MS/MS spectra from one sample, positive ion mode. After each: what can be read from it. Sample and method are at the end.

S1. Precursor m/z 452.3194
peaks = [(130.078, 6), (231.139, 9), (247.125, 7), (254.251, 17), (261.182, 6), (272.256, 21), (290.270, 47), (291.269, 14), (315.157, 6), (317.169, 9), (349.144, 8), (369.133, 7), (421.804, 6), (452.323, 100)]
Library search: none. No confident formula. Losses from the precursor: C6H10O5 to 290.270, C6H12O6 to 272.256. Elutes at 6.0 min.

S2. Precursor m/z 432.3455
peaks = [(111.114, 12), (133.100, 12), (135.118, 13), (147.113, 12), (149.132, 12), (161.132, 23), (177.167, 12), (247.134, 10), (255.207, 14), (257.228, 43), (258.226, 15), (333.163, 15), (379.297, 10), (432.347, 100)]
Tentative composition C27H46NO3+. Elutes at 5.9 min.

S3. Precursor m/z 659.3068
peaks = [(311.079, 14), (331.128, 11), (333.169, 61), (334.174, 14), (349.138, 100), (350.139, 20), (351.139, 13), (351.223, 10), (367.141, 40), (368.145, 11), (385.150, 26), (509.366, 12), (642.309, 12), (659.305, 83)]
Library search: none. Candidate ion formulas, none certain: C37H47N4O3S2+, score 0.11. Elutes at 6.3 min.

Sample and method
Organism: Tunicata
Mass spectrometer: Bruker Maxis qTOF
Preparation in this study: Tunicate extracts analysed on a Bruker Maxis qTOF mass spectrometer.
Material: tunicate extract
Method: Bruker Maxis qTOF
Setting: South Africa marine collection
Data set: South African Tunicate Collection
